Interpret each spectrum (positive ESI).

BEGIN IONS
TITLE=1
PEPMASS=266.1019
73.0302 2
101.0246 12
103.0553 12
107.0500 7
120.0809 100 C8H10N+
121.0838 9
123.0804 2
131.0481 6 C9H7O+
156.0792 3
157.0624 4
166.0839 3
174.0900 8
184.0745 5 C12H10NO+ (CH6O4 lost)
202.0852 18 C12H12NO2+ (CH2O2 + H2O lost)
END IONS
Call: [M+H]+ of C13H15NO5; best candidate, uncertain: N-succinyl-phenylalanine, O=C(O)CCC(=O)NC(Cc1ccccc1)C(=O)O. Likely class: Carboxylic acids and derivatives. This scan alone may not settle the call. RT 3.1 min.
Candidates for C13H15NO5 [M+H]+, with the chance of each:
  N-succinyl-phenylalanine, O=C(O)CCC(=O)NC(Cc1ccccc1)C(=O)O (0.70)
  other (0.30)

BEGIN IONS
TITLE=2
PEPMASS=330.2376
72.0830 29
86.0984 33
87.1006 5
105.0348 21
110.0739 6
120.0809 5 C8H10N+
128.1069 6 C7H14NO+
129.0999 8
136.0768 5
149.0598 100 C9H9O2+
171.1488 12 C9H19N2O+
173.1292 18
179.0819 5 C9H11N2O2+
185.1639 9 C10H21N2O+
END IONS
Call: C16H32N3O4+; most likely C16H31N3O4 as [M+H]+. No structure assigned. This scan alone may not settle the call. RT 2.9 min.
Candidates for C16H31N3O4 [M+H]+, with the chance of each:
  Leu-Val-Val, CC(C)CC(N)C(=O)NC(C(=O)NC(C(=O)O)C(C)C)C(C)C (0.07)
  Ile-Val-Val, CCC(C)C(N)C(=O)NC(C(=O)NC(C(=O)O)C(C)C)C(C)C (0.04)
  Val-Leu-Val, CC(C)CC(NC(=O)C(N)C(C)C)C(=O)NC(C(=O)O)C(C)C (0.04)
  other (0.85)

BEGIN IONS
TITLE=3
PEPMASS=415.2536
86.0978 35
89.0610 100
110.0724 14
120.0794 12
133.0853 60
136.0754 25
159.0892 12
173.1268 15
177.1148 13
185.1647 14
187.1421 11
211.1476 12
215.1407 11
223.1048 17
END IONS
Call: Fragments with one fitting formula: 136.0754 C8H10NO+, 133.0853 C6H13O3+. RT 3.0 min.

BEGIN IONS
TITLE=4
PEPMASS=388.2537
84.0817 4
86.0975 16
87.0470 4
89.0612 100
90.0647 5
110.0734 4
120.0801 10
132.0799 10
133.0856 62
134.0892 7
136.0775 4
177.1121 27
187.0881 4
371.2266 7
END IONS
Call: Ion formula C16H38NO9+; adduct and structure open. This scan alone may not settle the call. RT 2.9 min.

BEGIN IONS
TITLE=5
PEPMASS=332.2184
60.0485 3
86.0982 53
87.0561 3
87.1011 5
105.0328 14 C7H5O+
110.0699 3
120.0797 5 C8H10N+
128.1068 12 C7H14NO+
129.1024 5 C6H13N2O+
149.0598 73 C9H9O2+
150.0636 8
173.1277 100 C8H17N2O2+
174.1295 8
175.0840 4
END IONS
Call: C15H30N3O5+; most likely C15H29N3O5 as [M+H]+. No structure assigned. This scan alone may not settle the call. RT 3.0 min.
Candidates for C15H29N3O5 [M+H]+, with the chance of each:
  Ser-Ile-Ile, CCC(C)C(NC(=O)C(NC(=O)C(N)CO)C(C)CC)C(=O)O (0.05)
  Ser-Ile-Leu, CCC(C)C(NC(=O)C(N)CO)C(=O)NC(CC(C)C)C(=O)O (0.03)
  Ser-Leu-Leu, CC(C)CC(NC(=O)C(CC(C)C)NC(=O)C(N)CO)C(=O)O (0.03)
  other (0.89)

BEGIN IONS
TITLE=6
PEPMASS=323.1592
96.0824 3
124.0760 24 C7H10NO+
136.0758 42 C8H10NO+
137.0785 3
164.0703 100 C9H10NO2+
165.0739 8
182.0806 18 C9H12NO3+
END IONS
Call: Tentative composition C16H23N2O5+. RT 3.2 min.

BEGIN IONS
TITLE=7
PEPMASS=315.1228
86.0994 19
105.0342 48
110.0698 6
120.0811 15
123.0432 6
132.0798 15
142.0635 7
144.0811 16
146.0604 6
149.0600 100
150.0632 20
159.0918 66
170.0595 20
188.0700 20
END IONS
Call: Fragments with one fitting formula: 159.0918 C10H11N2+, 120.0811 C8H10N+. RT 3.2 min.

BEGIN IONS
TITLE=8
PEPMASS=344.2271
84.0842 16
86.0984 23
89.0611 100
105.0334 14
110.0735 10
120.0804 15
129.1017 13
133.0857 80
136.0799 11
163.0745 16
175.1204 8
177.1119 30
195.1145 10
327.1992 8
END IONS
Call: Ion formula C14H34NO8+; adduct and structure open. This scan alone may not settle the call. RT 2.7 min.

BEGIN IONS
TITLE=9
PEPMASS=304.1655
72.0836 5
86.0971 10 C5H12N+
120.0800 7 C8H10N+
129.1037 7
130.0656 24 C9H8N+
132.0801 42 C9H10N+
133.0832 6
142.0660 9
144.0806 29 C10H10N+
146.0586 6
159.0914 100 C10H11N2+
160.0941 10
170.0603 24 C11H8NO+
188.0677 11
END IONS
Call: Likely tryptophylvaline, CC(C)C(NC(=O)C(N)Cc1c[nH]c2ccccc12)C(=O)O or a close isomer (C16H21N3O3, [M+H]+). Likely class: Carboxylic acids and derivatives. RT 2.7 min.
Candidates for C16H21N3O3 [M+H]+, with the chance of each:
  tryptophylvaline, CC(C)C(NC(=O)C(N)Cc1c[nH]c2ccccc12)C(=O)O (0.71)
  other (0.29)

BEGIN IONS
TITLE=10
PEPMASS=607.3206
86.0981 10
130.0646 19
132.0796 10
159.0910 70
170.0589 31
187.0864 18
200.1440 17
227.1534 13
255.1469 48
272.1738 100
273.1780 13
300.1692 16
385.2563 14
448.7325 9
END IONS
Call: Fragments with one fitting formula: 159.0910 C10H11N2+, 130.0646 C9H8N+. RT 3.2 min.

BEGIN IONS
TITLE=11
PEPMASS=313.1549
103.0547 6 C8H7+
105.0346 15
110.0725 3
120.0808 100 C8H10N+
121.0848 7
123.0422 2
149.0593 29 C9H9O2+
166.0849 6 C9H12NO2+
END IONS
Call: Tentatively Phe-Phe, NC(Cc1ccccc1)C(=O)NC(Cc1ccccc1)C(=O)O or a related isomer (C18H20N2O3, [M+H]+). Likely class: Carboxylic acids and derivatives. RT 3.2 min.
Candidates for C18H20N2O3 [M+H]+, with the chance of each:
  Phe-Phe, NC(Cc1ccccc1)C(=O)NC(Cc1ccccc1)C(=O)O (0.64)
  NC(Cc1ccccc1)C(=O)NCCOC(=O)c1ccccc1 (in silico) (0.04)
  other (0.32)

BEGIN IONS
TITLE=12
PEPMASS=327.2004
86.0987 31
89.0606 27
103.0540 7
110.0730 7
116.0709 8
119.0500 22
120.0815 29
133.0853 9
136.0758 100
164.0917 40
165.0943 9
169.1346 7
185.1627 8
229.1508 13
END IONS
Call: Fragments with one fitting formula: 164.0917 C6H14NO4+, 133.0853 C6H13O3+, 116.0709 C5H10NO2+, 103.0540 C8H7+. RT 2.7 min.

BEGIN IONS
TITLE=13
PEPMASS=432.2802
86.0979 10
87.0448 6 C4H7O2+
89.0609 75
90.0644 6
120.0812 5
129.1033 7
133.0857 100 C6H13O3+
134.0905 9
136.0736 7
143.1162 6
177.1114 24 C8H17O4+
187.1419 11
215.1367 8
415.2576 10
END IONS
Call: Tentative composition C18H42NO10+. Another ion of the same compound would help confirm this. RT 3.0 min.

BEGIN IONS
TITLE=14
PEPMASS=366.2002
70.0680 9
84.0820 9
104.0535 8
110.0735 25
120.0807 21 C8H10N+
129.1033 9
136.0756 100 C8H10NO+
137.0782 16
147.1118 7 C6H15N2O2+
173.1276 16 C8H17N2O2+
195.0839 12
207.1141 25
221.1295 10
279.1344 10 C14H19N2O4+ (C4H9NO lost)
END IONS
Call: C18H28N3O5+; most likely C18H27N3O5 as [M+H]+. No structure assigned. This scan alone may not settle the call. RT 2.8 min.
Candidates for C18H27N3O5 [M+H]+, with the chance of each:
  Tyr-Ala-Leu, CC(C)CC(NC(=O)C(C)NC(=O)C(N)Cc1ccc(O)cc1)C(=O)O (0.20)
  Ala-Tyr-Leu, CC(C)CC(NC(=O)C(Cc1ccc(O)cc1)NC(=O)C(C)N)C(=O)O (0.09)
  Tyr-Ala-Ile, CCC(C)C(NC(=O)C(C)NC(=O)C(N)Cc1ccc(O)cc1)C(=O)O (0.08)
  Ala-Tyr-Ile, CCC(C)C(NC(=O)C(Cc1ccc(O)cc1)NC(=O)C(C)N)C(=O)O (0.07)
  Ile-Tyr-Ala, CCC(C)C(N)C(=O)NC(Cc1ccc(O)cc1)C(=O)NC(C)C(=O)O (0.04)
  other (0.52)

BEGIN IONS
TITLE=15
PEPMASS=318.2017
84.0835 11
86.0980 39
87.0565 6
102.0919 12 C5H12NO+
110.0723 9
114.0908 11 C6H12NO+
128.1068 8 C7H14NO+
149.0584 9
150.0617 8
159.1121 100 C7H15N2O2+
173.0921 9 C7H13N2O3+
173.1259 30
195.0846 6
199.1780 9
END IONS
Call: C14H28N3O5+; most likely C14H27N3O5 as [M+H]+. No structure assigned. This scan alone may not settle the call. RT 2.5 min.
Candidates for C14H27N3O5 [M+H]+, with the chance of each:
  Ser-Val-Leu, CC(C)CC(NC(=O)C(NC(=O)C(N)CO)C(C)C)C(=O)O (0.07)
  Ser-Val-Ile, CCC(C)C(NC(=O)C(NC(=O)C(N)CO)C(C)C)C(=O)O (0.05)
  Ser-Leu-Val, CC(C)CC(NC(=O)C(N)CO)C(=O)NC(C(=O)O)C(C)C (0.03)
  other (0.85)

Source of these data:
Organism or sample type: Homo sapiens
Mass spectrometer: maXis
Preparation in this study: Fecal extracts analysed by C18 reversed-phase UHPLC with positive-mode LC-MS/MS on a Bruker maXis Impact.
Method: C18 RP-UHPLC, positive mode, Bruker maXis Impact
Time: baseline
Treatment: baseline before ketone supplementation
Material: feces
Project: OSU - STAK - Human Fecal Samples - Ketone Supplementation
Tags: fecal, ketone, human
